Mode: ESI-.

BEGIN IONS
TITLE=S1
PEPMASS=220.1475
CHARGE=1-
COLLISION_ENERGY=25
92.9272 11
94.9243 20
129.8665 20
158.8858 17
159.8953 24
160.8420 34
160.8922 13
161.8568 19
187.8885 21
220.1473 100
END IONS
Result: Reads as inorganic or metal-containing ion. Estimated probability 0.80. The spectrum may be mixed. Retention 21.0 min.

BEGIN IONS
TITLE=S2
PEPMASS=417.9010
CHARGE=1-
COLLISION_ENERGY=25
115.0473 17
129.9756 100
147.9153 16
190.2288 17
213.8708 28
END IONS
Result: Reads as inorganic or metal-containing ion. Estimated probability 0.65. Retention 21.1 min.

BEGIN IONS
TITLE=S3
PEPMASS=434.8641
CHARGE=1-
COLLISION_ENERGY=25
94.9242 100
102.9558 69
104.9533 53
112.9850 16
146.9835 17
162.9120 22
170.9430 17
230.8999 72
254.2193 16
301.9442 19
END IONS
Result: Reads as inorganic or metal-containing ion. Estimated probability 0.80. Retention 21.1 min.

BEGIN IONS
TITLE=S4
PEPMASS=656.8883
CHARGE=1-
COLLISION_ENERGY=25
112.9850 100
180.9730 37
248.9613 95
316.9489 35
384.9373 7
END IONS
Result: Reads as inorganic or metal-containing ion. Estimated probability 0.80. Retention 21.2 min.

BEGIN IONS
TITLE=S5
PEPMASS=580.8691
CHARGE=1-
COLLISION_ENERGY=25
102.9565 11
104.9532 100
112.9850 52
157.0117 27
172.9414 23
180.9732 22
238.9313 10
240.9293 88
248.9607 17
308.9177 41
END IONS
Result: Reads as inorganic or metal-containing ion. Estimated probability 0.80. Retention 21.3 min.

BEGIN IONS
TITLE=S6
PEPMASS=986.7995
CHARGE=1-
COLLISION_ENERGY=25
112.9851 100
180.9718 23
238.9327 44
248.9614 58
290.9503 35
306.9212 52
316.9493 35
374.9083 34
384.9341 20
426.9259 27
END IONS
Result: Probably not a sample metabolite as such: salt cluster ion, C14H14O28ClNa14-. Estimated probability 0.87. Retention 21.3 min.

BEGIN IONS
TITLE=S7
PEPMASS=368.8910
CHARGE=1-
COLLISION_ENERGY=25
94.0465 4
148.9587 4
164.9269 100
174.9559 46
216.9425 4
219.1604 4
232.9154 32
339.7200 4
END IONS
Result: Reads as inorganic or metal-containing ion. Estimated probability 0.80. Retention 21.5 min.

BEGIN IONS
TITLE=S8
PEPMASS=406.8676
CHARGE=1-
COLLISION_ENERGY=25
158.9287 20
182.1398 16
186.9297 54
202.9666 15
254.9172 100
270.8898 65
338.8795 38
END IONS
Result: Reads as inorganic or metal-containing ion. Estimated probability 0.80. Retention 21.7 min.

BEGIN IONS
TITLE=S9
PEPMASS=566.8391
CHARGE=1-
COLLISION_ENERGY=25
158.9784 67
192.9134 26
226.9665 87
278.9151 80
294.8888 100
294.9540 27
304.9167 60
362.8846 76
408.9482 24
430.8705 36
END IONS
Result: Reads as inorganic or metal-containing ion. Estimated probability 0.80. Retention 21.7 min.

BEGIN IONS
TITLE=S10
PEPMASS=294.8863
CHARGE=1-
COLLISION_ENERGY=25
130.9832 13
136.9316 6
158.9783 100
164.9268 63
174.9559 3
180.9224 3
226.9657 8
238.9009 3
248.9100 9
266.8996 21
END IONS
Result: Reads as inorganic or metal-containing ion. Estimated probability 0.80. The spectrum may be mixed. Retention 21.9 min.

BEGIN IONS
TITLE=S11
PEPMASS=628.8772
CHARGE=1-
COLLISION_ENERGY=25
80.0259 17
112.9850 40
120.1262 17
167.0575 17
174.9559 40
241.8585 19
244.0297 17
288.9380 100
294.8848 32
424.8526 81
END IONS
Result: Reads as inorganic or metal-containing ion. Estimated probability 0.80. Retention 21.9 min.

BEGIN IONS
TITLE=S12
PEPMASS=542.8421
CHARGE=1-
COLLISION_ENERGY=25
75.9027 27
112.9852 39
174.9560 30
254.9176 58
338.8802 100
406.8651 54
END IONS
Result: Reads as inorganic or metal-containing ion. Estimated probability 0.80. Retention 21.9 min.

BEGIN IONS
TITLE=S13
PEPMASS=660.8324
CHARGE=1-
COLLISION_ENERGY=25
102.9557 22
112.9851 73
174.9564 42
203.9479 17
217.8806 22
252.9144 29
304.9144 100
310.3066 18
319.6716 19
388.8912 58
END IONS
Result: Reads as inorganic or metal-containing ion. Estimated probability 0.80. Retention 22.0 min.

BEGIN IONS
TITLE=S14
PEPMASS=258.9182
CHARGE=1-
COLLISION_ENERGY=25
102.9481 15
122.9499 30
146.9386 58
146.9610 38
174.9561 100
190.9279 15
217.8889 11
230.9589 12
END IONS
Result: Reads as inorganic or metal-containing ion. Estimated probability 0.80. Retention 22.0 min.

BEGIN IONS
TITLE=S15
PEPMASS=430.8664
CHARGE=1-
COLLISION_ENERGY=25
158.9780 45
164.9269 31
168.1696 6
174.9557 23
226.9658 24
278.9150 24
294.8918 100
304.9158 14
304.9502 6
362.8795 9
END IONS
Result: Reads as inorganic or metal-containing ion. Estimated probability 0.80. Retention 22.0 min.

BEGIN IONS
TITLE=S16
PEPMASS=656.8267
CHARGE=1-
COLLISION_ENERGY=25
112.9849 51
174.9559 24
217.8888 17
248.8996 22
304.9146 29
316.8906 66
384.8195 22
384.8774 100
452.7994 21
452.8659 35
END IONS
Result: Reads as inorganic or metal-containing ion. Estimated probability 0.80. Retention 22.1 min.

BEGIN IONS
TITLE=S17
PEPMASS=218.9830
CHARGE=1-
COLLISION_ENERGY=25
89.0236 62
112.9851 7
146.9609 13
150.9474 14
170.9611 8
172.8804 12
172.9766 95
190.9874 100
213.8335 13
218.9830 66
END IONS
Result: Reads as inorganic or metal-containing ion. Estimated probability 0.80. Retention 22.1 min.

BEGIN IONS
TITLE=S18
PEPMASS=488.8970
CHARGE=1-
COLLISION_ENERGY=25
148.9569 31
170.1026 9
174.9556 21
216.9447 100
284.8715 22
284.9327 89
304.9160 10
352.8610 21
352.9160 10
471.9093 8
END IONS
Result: Reads as inorganic or metal-containing ion. Estimated probability 0.80. Retention 22.2 min.

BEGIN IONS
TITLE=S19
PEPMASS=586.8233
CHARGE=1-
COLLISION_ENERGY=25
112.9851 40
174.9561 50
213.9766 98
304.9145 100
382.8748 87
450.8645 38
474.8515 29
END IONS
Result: Reads as inorganic or metal-containing ion. Estimated probability 0.80. Retention 22.3 min.

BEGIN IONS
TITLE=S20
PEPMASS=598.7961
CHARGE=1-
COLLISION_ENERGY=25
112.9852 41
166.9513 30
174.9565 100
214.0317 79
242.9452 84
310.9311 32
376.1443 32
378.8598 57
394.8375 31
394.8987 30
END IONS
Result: Reads as inorganic or metal-containing ion. Estimated probability 0.65. Retention 22.3 min.

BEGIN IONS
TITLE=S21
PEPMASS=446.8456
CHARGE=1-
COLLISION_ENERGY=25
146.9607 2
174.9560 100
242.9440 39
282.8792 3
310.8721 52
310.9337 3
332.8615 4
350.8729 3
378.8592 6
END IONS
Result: Reads as inorganic or metal-containing ion. Estimated probability 0.80. The spectrum may be mixed. Retention 22.3 min.

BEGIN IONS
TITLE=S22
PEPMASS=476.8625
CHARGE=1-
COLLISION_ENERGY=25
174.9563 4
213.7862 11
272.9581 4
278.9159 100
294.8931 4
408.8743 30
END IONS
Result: Reads as inorganic or metal-containing ion. Estimated probability 0.80. Retention 22.3 min.

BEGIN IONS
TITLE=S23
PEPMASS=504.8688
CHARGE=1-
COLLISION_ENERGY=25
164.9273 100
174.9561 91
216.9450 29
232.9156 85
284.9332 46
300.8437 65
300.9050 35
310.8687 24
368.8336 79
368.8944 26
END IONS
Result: Reads as inorganic or metal-containing ion. Estimated probability 0.80. Retention 22.3 min.

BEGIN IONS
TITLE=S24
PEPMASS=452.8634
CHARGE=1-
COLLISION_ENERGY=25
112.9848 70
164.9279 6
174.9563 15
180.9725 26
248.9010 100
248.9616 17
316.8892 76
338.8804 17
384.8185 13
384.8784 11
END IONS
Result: Reads as inorganic or metal-containing ion. Estimated probability 0.80. The spectrum may be mixed. Retention 22.4 min.

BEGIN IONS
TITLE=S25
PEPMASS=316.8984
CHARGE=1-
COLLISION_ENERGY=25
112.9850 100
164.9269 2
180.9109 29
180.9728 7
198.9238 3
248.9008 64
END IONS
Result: Reads as inorganic or metal-containing ion. Estimated probability 0.80. The spectrum may be mixed. Retention 22.4 min.

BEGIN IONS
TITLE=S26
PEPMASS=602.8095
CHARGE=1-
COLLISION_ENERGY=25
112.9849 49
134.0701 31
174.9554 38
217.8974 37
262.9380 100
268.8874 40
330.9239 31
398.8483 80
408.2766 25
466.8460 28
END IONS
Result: Reads as inorganic or metal-containing ion. Estimated probability 0.80. Retention 22.5 min.

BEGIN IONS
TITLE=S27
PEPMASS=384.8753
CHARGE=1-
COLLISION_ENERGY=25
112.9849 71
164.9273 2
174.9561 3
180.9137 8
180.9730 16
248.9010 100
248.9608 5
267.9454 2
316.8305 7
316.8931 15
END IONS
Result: Reads as inorganic or metal-containing ion. Estimated probability 0.80. The spectrum may be mixed. Retention 22.5 min.

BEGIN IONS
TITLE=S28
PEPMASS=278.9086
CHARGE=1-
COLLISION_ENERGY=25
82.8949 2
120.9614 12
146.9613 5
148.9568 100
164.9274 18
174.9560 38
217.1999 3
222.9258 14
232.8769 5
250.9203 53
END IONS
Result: Reads as inorganic or metal-containing ion. Estimated probability 0.80. The spectrum may be mixed. Retention 22.5 min.

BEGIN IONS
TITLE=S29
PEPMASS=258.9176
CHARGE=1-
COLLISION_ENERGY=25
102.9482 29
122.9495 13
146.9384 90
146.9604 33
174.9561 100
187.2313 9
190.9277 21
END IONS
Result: Reads as inorganic or metal-containing ion. Estimated probability 0.80. Retention 22.6 min.

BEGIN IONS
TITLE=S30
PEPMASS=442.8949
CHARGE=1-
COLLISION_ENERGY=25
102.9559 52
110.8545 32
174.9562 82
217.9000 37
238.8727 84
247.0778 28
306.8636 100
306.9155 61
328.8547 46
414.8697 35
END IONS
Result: Reads as inorganic or metal-containing ion. Estimated probability 0.65. Retention 22.6 min.

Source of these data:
Organism: Homo sapiens
Mass spectrometer: ABI Sciex 6600 TripleTOF
Sample: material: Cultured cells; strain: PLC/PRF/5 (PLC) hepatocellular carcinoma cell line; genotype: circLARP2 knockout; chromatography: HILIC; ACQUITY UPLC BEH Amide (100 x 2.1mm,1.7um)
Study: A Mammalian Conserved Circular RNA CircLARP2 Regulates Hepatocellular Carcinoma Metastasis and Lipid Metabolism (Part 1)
